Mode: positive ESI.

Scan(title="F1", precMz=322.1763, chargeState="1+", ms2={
    55.055: (52, "C4H7+"),
    70.065: (42, "C4H8N+"),
    72.081: (999, "C4H10N+"),
    73.084: 48,
    84.081: 25,
    86.097: (49, "C5H12N+"),
    120.081: (334, "C8H10N+"),
    121.084: 29,
    129.102: (93, "C6H13N2O+"),
    136.076: 13,
    157.097: (173, "C7H13N2O2+"),
    158.100: 11,
    166.086: (434, "C9H12NO2+"),
    167.090: 42,
    177.102: (121, "C10H13N2O+"),
    178.106: 20,
    205.098: 13,
    223.108: (279, "C11H15N2O3+ (C5H9NO lost)"),
    224.111: 36,
    277.155: 15,
    322.173: (20, "C16H24N3O4+ (precursor)")
})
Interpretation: Tentatively Val-Gly-Phe, CC(C)C(N)C(=O)NCC(=O)NC(Cc1ccccc1)C(=O)O or a related isomer (C16H23N3O4, [M+H]+). Likely class: Polypeptides. Retention 144 s.
Chance of each structure for C16H23N3O4 [M+H]+: Val-Gly-Phe, CC(C)C(N)C(=O)NCC(=O)NC(Cc1ccccc1)C(=O)O, p=66%; not listed, p=34%

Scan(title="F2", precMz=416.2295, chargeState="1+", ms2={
    70.065: (440, "C4H8N+"),
    72.081: (121, "C4H10N+"),
    84.044: (50, "C4H6NO+"),
    84.081: (96, "C5H10N+"),
    86.097: (693, "C5H12N+"),
    110.071: (999, "C5H8N3+"),
    111.075: 56,
    116.071: (46, "C5H10NO2+"),
    120.081: (50, "C8H10N+"),
    127.087: (61, "C6H11N2O+"),
    129.102: (101, "C6H13N2O+"),
    132.102: (104, "C6H14NO2+"),
    143.118: (68, "C7H15N2O+"),
    155.082: (60, "C7H11N2O2+"),
    156.077: (74, "C6H10N3O2+"),
    166.061: (388, "C7H8N3O2+"),
    178.134: (154, "C10H16N3+"),
    189.124: (60, "C8H17N2O3+"),
    201.124: (96, "C9H17N2O3+"),
    212.103: (63, "C9H14N3O3+"),
    223.155: (173, "C11H19N4O+"),
    234.124: (310, "C12H16N3O2+"),
    251.150: (695, "C12H19N4O2+"),
    252.154: 83,
    285.135: (71, "C15H17N4O2+"),
    303.145: (233, "C15H19N4O3+"),
    304.148: 58,
    416.229: (59, "C21H30N5O4+ (precursor)")
})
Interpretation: Tentatively CCC(C)C(N)C(=O)NC(Cc1cnc[nH]1)C(=O)NC(Cc1ccccc1)C(=O)O or a related isomer (C21H29N5O4, [M+H]+). Retention 144 s.
Chance of each structure for C21H29N5O4 [M+H]+: CCC(C)C(N)C(=O)NC(Cc1cnc[nH]1)C(=O)NC(Cc1ccccc1)C(=O)O, p=19%; CC(C)CC(N)C(=O)NC(Cc1cnc[nH]1)C(=O)NC(Cc1ccccc1)C(=O)O, p=4%; not listed, p=77%

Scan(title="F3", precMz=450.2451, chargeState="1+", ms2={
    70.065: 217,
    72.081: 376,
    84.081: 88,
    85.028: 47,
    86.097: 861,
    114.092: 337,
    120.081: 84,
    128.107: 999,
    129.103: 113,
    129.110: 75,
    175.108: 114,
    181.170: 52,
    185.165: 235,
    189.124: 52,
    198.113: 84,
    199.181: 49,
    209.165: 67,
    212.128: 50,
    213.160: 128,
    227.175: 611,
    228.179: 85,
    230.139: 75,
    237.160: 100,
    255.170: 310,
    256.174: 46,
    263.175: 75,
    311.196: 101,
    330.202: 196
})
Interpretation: Tentative formulas, best first: C19H36N3O9+, score 0.14. Fragments with one fitting formula: 129.103 C6H13N2O+, 128.107 C7H14NO+, 120.081 C8H10N+, 114.092 C6H12NO+, 86.097 C5H12N+, 84.081 C5H10N+, 72.081 C4H10N+, 70.065 C4H8N+. Retention 146 s.

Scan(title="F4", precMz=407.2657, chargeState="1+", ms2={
    70.065: (116, "C4H8N+"),
    72.081: 38,
    84.045: 15,
    84.081: (301, "C5H10N+"),
    86.097: (322, "C5H12N+"),
    101.107: 18,
    110.071: 21,
    116.071: (44, "C5H10NO2+"),
    120.081: (201, "C8H10N+"),
    129.102: (999, "C6H13N2O+"),
    130.106: 71,
    136.076: 19,
    147.113: 19,
    148.061: 22,
    164.107: 27,
    197.165: 32,
    210.113: 19,
    233.165: (75, "C14H21N2O+"),
    242.186: (81, "C12H24N3O2+"),
    260.197: 15,
    261.159: 23,
    263.139: 14,
    294.181: (44, "C15H24N3O3+"),
    295.128: 21,
    323.196: (75, "C17H27N2O4+ (C4H8N2 lost)"),
    324.200: 19,
    371.218: 14,
    407.265: (36, "C21H35N4O4+ (precursor)")
})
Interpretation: Tentatively Ile-Lys-Phe, CCC(C)C(N)C(=O)NC(CCCCN)C(=O)NC(Cc1ccccc1)C(=O)O or a related isomer (C21H34N4O4, [M+H]+). Retention 141 s.
Chance of each structure for C21H34N4O4 [M+H]+: Ile-Lys-Phe, CCC(C)C(N)C(=O)NC(CCCCN)C(=O)NC(Cc1ccccc1)C(=O)O, p=59%; not listed, p=41%

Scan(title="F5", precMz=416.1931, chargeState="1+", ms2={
    70.065: (999, "C4H8N+"),
    71.069: 47,
    72.081: (109, "C4H10N+"),
    84.081: (47, "C5H10N+"),
    86.096: (261, "C5H12N+"),
    110.071: (415, "C5H8N3+"),
    115.087: (45, "C5H11N2O+"),
    120.081: 33,
    125.071: (40, "C6H9N2O+"),
    129.102: (49, "C6H13N2O+"),
    130.065: (68, "C9H8N+"),
    155.082: (80, "C7H11N2O2+"),
    159.092: (57, "C10H11N2+"),
    166.061: (144, "C7H8N3O2+"),
    167.082: (166, "C8H11N2O2+"),
    178.134: 35,
    184.108: (87, "C8H14N3O2+"),
    188.071: (119, "C11H10NO2+"),
    212.103: (341, "C9H14N3O3+"),
    213.107: 32,
    223.155: (47, "C11H19N4O+"),
    234.124: (91, "C12H16N3O2+"),
    251.150: (184, "C12H19N4O2+"),
    285.087: (64, "C15H13N2O4+"),
    302.114: (73, "C15H16N3O4+"),
    303.145: (83, "C15H19N4O3+"),
    319.140: (74, "C15H19N4O4+ (C5H7NO lost)"),
    416.193: (72, "C20H26N5O5+ (precursor)")
})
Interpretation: Tentatively NC(=O)CC(NC(=O)C1CCCN1)C(=O)NC(Cc1c[nH]c2ccccc12)C(=O)O or a related isomer (C20H25N5O5, [M+H]+). Likely class: Carboxylic acids and derivatives. Retention 142 s.
Chance of each structure for C20H25N5O5 [M+H]+: NC(=O)CC(NC(=O)C1CCCN1)C(=O)NC(Cc1c[nH]c2ccccc12)C(=O)O, p=68%; not listed, p=32%

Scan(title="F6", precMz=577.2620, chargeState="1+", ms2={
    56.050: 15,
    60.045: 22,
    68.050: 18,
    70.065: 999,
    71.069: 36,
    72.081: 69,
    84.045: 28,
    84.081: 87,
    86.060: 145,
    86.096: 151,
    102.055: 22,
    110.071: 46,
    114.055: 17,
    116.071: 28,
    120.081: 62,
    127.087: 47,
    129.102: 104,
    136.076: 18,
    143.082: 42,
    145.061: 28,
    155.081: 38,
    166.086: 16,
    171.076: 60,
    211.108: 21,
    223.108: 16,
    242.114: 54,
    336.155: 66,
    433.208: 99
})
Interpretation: Tentative formulas, best first: C26H37N6O9+, score 0.21. Fragments with one fitting formula: 171.076 C7H11N2O3+, 129.102 C6H13N2O+, 120.081 C8H10N+, 86.096 C5H12N+, 86.060 C4H8NO+, 84.081 C5H10N+, 72.081 C4H10N+, 70.065 C4H8N+. Retention 143 s.

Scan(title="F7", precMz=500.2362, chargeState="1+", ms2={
    70.065: (658, "C4H8N+"),
    72.081: (232, "C4H10N+"),
    84.045: (999, "C4H6NO+"),
    84.081: (245, "C5H10N+"),
    86.060: (69, "C4H8NO+"),
    86.097: (852, "C5H12N+"),
    101.071: (848, "C4H9N2O+"),
    102.055: (135, "C4H8NO2+"),
    110.071: (115, "C5H8N3+"),
    116.071: (104, "C5H10NO2+"),
    120.081: (98, "C8H10N+"),
    127.087: (60, "C6H11N2O+"),
    129.066: (156, "C5H9N2O2+"),
    129.102: (260, "C6H13N2O+"),
    132.102: (189, "C6H14NO2+"),
    136.076: (100, "C8H10NO+"),
    141.066: (51, "C6H9N2O2+"),
    155.082: (66, "C7H11N2O2+"),
    167.082: (58, "C8H11N2O2+"),
    195.077: (152, "C9H11N2O3+"),
    197.129: (278, "C10H17N2O2+"),
    213.087: (129, "C9H13N2O4+"),
    241.082: (324, "C10H13N2O5+"),
    242.150: (304, "C11H20N3O3+"),
    243.134: (313, "C11H19N2O4+"),
    258.109: (68, "C10H16N3O5+"),
    260.161: (70, "C11H22N3O4+"),
    369.140: (202, "C15H21N4O7+")
})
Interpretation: C21H34N5O9+; most likely C21H33N5O9 as [M+H]+. No structure assigned. Retention 142 s.

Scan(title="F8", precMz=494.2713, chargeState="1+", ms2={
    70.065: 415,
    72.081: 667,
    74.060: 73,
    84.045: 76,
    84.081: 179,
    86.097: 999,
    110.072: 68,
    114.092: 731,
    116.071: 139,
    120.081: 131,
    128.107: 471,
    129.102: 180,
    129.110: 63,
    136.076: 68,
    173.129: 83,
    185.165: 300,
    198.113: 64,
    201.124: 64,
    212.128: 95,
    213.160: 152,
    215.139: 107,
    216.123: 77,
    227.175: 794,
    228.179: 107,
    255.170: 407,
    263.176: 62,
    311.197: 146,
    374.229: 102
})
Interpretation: Tentative formulas, best first: C21H40N3O10+, score 0.26. Fragments with one fitting formula: 173.129 C8H17N2O2+, 136.076 C8H10NO+, 129.102 C6H13N2O+, 128.107 C7H14NO+, 120.081 C8H10N+, 116.071 C5H10NO2+, 114.092 C6H12NO+, 110.072 C5H8N3+, 86.097 C5H12N+, 84.081 C5H10N+, 84.045 C4H6NO+, 74.060 C3H8NO+, 72.081 C4H10N+, 70.065 C4H8N+. Retention 146 s.

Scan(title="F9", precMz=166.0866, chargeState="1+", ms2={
    84.960: 255,
    102.970: 50,
    103.054: 22,
    107.049: 13,
    120.081: (999, "C8H10N+ (CH2O2 lost)"),
    120.981: 13,
    121.084: 83,
    131.049: 36,
    143.997: 13,
    166.087: (36, "C9H12NO2+ (precursor)")
})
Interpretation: Tentatively Phenylalanine, NC(Cc1ccccc1)C(=O)O (C9H11NO2, [M+H]+). Retention 146 s.
Chance of each structure for C9H11NO2 [M+H]+: Phenylalanine, NC(Cc1ccccc1)C(=O)O, p=50%; not listed, p=50%

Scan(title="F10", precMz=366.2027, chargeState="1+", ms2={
    56.050: 17,
    58.066: 13,
    70.065: (64, "C4H8N+"),
    72.081: (147, "C4H10N+"),
    74.060: (60, "C3H8NO+"),
    84.045: 21,
    84.081: (41, "C5H10N+"),
    86.097: (84, "C5H12N+"),
    101.071: (137, "C4H9N2O+"),
    110.072: 13,
    116.071: 12,
    120.081: (72, "C8H10N+"),
    128.107: (60, "C7H14NO+"),
    129.102: (90, "C6H13N2O+"),
    132.102: 15,
    136.076: (205, "C8H10NO+"),
    137.079: 24,
    155.118: 17,
    166.086: (62, "C9H12NO2+"),
    173.129: (999, "C8H17N2O2+"),
    174.132: 101,
    201.124: (221, "C9H17N2O3+"),
    202.127: 22,
    207.113: (138, "C11H15N2O2+"),
    208.116: 13,
    235.108: 20,
    265.155: 12
})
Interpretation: Tentatively Thr-Val-Phe, CC(C)C(NC(=O)C(N)C(C)O)C(=O)NC(Cc1ccccc1)C(=O)O or a related isomer (C18H27N3O5, [M+H]+). Likely class: Polypeptides. Retention 144 s.
Chance of each structure for C18H27N3O5 [M+H]+: Thr-Val-Phe, CC(C)C(NC(=O)C(N)C(C)O)C(=O)NC(Cc1ccccc1)C(=O)O, p=60%; Val-Thr-Phe, CC(C)C(N)C(=O)NC(C(=O)NC(Cc1ccccc1)C(=O)O)C(C)O, p=3%; not listed, p=37%

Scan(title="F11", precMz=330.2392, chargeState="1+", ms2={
    70.065: (276, "C4H8N+"),
    71.069: 32,
    72.081: (535, "C4H10N+"),
    74.060: (52, "C3H8NO+"),
    84.045: 40,
    84.081: (149, "C5H10N+"),
    86.096: (999, "C5H12N+"),
    87.100: 45,
    110.072: 33,
    116.071: (105, "C5H10NO2+"),
    120.081: (70, "C8H10N+"),
    128.107: (53, "C7H14NO+"),
    129.102: (151, "C6H13N2O+"),
    132.102: (88, "C6H14NO2+"),
    136.076: (134, "C8H10NO+"),
    137.079: 83,
    170.137: 26,
    171.149: 32,
    173.129: (149, "C8H17N2O2+"),
    185.165: (514, "C10H21N2O+"),
    186.169: 65,
    187.144: (83, "C9H19N2O2+"),
    201.124: (77, "C9H17N2O3+"),
    213.160: (198, "C11H21N2O2+"),
    215.139: 32,
    217.154: 34,
    231.170: 39,
    233.149: (47, "C10H21N2O4+ (C6H11N lost)")
})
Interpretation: C16H32N3O4+; most likely C16H31N3O4 as [M+H]+. No structure assigned. Retention 142 s.
Chance of each structure for C16H31N3O4 [M+H]+: Leu-Val-Val, CC(C)CC(N)C(=O)NC(C(=O)NC(C(=O)O)C(C)C)C(C)C, p=11%; Ile-Val-Val, CCC(C)C(N)C(=O)NC(C(=O)NC(C(=O)O)C(C)C)C(C)C, p=5%; Val-Ile-Val, CCC(C)C(NC(=O)C(N)C(C)C)C(=O)NC(C(=O)O)C(C)C, p=5%; Val-Leu-Val, CC(C)CC(NC(=O)C(N)C(C)C)C(=O)NC(C(=O)O)C(C)C, p=3%; not listed, p=76%

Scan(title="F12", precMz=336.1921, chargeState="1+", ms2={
    55.055: 26,
    70.065: 33,
    72.081: (876, "C4H10N+"),
    73.084: 36,
    84.081: 16,
    86.097: (50, "C5H12N+"),
    100.076: 12,
    116.071: 11,
    120.081: (279, "C8H10N+"),
    121.084: 27,
    129.102: 17,
    143.118: (999, "C7H15N2O+"),
    144.121: 78,
    166.086: (312, "C9H12NO2+"),
    167.090: 32,
    171.113: (353, "C8H15N2O2+"),
    172.116: 30,
    191.118: 17,
    237.123: (85, "C12H17N2O3+ (C5H9NO lost)"),
    238.127: 12,
    265.154: 11
})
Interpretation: Tentatively Ala-Val-Phe, CC(N)C(=O)NC(C(=O)NC(Cc1ccccc1)C(=O)O)C(C)C or a related isomer (C17H25N3O4, [M+H]+). Likely class: Polypeptides. Retention 146 s.
Chance of each structure for C17H25N3O4 [M+H]+: Ala-Val-Phe, CC(N)C(=O)NC(C(=O)NC(Cc1ccccc1)C(=O)O)C(C)C, p=25%; Val-Ala-Phe, CC(NC(=O)C(N)C(C)C)C(=O)NC(Cc1ccccc1)C(=O)O, p=7%; not listed, p=68%

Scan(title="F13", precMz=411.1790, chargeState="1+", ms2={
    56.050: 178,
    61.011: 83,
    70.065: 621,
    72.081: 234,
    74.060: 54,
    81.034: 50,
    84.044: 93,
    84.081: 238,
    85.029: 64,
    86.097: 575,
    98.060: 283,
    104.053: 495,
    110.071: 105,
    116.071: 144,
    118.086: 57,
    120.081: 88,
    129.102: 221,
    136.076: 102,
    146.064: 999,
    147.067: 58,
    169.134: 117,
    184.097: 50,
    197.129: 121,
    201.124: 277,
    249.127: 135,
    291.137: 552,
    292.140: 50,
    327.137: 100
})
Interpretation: Losses from the precursor: C6H10O5 to 249.127. Fragments with one fitting formula: 169.134 C9H17N2O+, 136.076 C8H10NO+, 129.102 C6H13N2O+, 120.081 C8H10N+, 118.086 C5H12NO2+, 116.071 C5H10NO2+, 110.071 C5H8N3+, 98.060 C5H8NO+, 86.097 C5H12N+, 85.029 C4H5O2+, 84.081 C5H10N+, 84.044 C4H6NO+, 74.060 C3H8NO+, 72.081 C4H10N+, 70.065 C4H8N+, 56.050 C3H6N+. Retention 140 s.

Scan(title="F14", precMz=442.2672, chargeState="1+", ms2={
    70.065: (999, "C4H8N+"),
    71.069: 45,
    72.081: (345, "C4H10N+"),
    84.045: (68, "C4H6NO+"),
    84.081: (102, "C5H10N+"),
    86.097: (257, "C5H12N+"),
    110.071: (43, "C5H8N3+"),
    116.071: 36,
    127.087: (96, "C6H11N2O+"),
    129.102: (243, "C6H13N2O+"),
    132.102: (50, "C6H14NO2+"),
    146.064: 38,
    155.082: (407, "C7H11N2O2+"),
    156.085: 37,
    157.097: (50, "C7H13N2O2+"),
    169.134: (58, "C9H17N2O+"),
    183.150: (61, "C10H19N2O+"),
    184.108: (43, "C8H14N3O2+"),
    186.124: (43, "C8H16N3O2+"),
    211.144: 37,
    212.103: (622, "C9H14N3O3+"),
    213.107: 60,
    214.119: (45, "C9H16N3O3+"),
    283.176: (410, "C13H23N4O3+"),
    284.180: 62,
    311.171: (267, "C14H23N4O4+"),
    312.174: 46,
    442.266: (132, "C20H36N5O6+ (precursor)")
})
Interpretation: C20H36N5O6+; most likely C20H35N5O6 as [M+H]+. No structure assigned. Likely class: Polypeptides. Retention 141 s.

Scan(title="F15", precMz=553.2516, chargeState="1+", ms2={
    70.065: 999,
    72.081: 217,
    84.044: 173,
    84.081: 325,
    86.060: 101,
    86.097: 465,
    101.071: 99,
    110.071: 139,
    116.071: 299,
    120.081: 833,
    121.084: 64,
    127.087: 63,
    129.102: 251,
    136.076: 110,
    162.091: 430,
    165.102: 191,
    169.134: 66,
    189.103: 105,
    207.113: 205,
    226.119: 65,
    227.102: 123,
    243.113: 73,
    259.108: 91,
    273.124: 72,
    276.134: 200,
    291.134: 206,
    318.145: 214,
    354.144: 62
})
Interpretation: Fragments with one fitting formula: 169.134 C9H17N2O+, 165.102 C9H13N2O+, 136.076 C8H10NO+, 129.102 C6H13N2O+, 127.087 C6H11N2O+, 120.081 C8H10N+, 116.071 C5H10NO2+, 110.071 C5H8N3+, 101.071 C4H9N2O+, 86.097 C5H12N+, 86.060 C4H8NO+, 84.081 C5H10N+, 84.044 C4H6NO+, 72.081 C4H10N+, 70.065 C4H8N+. Retention 146 s.

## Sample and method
Organism: Parabacteroides merdae
MS platform: Q Exactive
Preparation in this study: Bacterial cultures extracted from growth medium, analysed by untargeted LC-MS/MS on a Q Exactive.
Time: 72 h
Treatment: bile acids added
Strain: G000433955 | Parabacteroides merdae CL03T12C32
Material: bacterial culture
Data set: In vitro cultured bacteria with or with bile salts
